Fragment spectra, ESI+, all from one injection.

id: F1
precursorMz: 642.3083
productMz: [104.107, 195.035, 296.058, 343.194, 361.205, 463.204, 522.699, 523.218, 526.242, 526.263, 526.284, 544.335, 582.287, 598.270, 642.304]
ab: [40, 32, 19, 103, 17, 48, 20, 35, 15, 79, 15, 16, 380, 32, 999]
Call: Losses from the precursor: C2H4O2 to 582.287. Small ions: 104.107 C5H14NO+. Observed at 80 s.

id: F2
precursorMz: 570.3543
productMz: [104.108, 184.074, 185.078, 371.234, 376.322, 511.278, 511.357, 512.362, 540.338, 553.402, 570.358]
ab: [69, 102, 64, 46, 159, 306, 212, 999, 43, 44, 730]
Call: A weak lead: LPC 20:2, C28H54NO7P, [M+Na]+. (p = 0.53). Observed at 122 s.
Peak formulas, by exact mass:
104.108 = C5H14NO+
185.078 = C7H14NaO4+
511.278 = C25H45NaO7P+ (C3H9N lost)
511.357 = C27H53NaO5P+ (CHNO2 lost)
570.358 = C28H54NNaO7P+ precursor

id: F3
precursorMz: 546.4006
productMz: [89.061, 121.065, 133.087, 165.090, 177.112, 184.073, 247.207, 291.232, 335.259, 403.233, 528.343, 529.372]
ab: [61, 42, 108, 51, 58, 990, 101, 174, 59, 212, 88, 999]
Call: Small ions: 89.061 C4H9O2+. Observed at 90 s.

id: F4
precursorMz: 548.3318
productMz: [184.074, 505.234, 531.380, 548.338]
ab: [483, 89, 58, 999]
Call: Best ion formula, uncertain: C27H51NO8P+. (p = 0.82). Observed at 86 s.
Peak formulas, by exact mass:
184.074 = C5H15NO4P+
548.338 = C27H51NO8P+ precursor

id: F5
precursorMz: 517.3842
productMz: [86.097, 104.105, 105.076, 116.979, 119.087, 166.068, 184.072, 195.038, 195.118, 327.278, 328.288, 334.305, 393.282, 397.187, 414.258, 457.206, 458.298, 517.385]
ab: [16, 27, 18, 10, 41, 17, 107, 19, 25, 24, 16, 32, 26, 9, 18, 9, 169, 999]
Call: Small ions: 119.087 C9H11+, 86.097 C5H12N+. Observed at 121 s.

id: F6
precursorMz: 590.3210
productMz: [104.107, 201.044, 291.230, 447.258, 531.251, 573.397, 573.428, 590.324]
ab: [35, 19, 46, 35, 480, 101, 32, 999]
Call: Probably LPC 22:6, C30H50NO7P, as [M+Na]+. (p = 0.72). Observed at 80 s.
Peak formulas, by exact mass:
104.107 = C5H14NO+
291.230 = C17H32NaO2+
531.251 = C27H41NaO7P+ (C3H9N lost)
590.324 = C30H50NNaO7P+ precursor

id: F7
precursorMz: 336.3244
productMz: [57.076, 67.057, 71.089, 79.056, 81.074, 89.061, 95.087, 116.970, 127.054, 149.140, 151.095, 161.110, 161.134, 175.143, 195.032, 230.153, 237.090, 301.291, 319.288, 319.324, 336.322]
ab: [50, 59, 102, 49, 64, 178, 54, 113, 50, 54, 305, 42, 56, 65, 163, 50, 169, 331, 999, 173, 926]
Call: Small ions: 95.087 C7H11+, 89.061 C4H9O2+. Observed at 123 s.

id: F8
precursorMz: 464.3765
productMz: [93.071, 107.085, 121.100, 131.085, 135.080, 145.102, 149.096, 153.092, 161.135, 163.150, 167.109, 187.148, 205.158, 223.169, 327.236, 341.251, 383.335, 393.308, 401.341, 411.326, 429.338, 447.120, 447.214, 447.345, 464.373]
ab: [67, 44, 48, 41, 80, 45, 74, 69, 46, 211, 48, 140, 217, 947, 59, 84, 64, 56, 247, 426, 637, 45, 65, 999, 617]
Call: Likely formula C28H46O4 ([M+NH4]+, ion C28H50NO4+). (p = 0.77). Observed at 106 s.
Peak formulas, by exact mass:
93.071 = C7H9+
107.085 = C8H11+
131.085 = C10H11+
135.080 = C9H11O+
145.102 = C11H13+
149.096 = C10H13O+
153.092 = C9H13O2+
187.148 = C14H19+
205.158 = C14H21O+
223.169 = C14H23O2+
401.341 = C27H45O2+ (CH5NO2 lost)
411.326 = C28H43O2+ (2 H2O + NH3 lost)
429.338 = C28H45O3+ (H2O + NH3 lost)
447.345 = C28H47O4+ (NH3 lost)
464.373 = C28H50NO4+ precursor

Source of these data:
Organism or sample type: Homo sapiens
This injection: time: about 3 weeks, before tenth ECT; treatment: electroconvulsive therapy; method: QTOF positive mode; clinical group: treatment-resistant depression; material: blood plasma
Project: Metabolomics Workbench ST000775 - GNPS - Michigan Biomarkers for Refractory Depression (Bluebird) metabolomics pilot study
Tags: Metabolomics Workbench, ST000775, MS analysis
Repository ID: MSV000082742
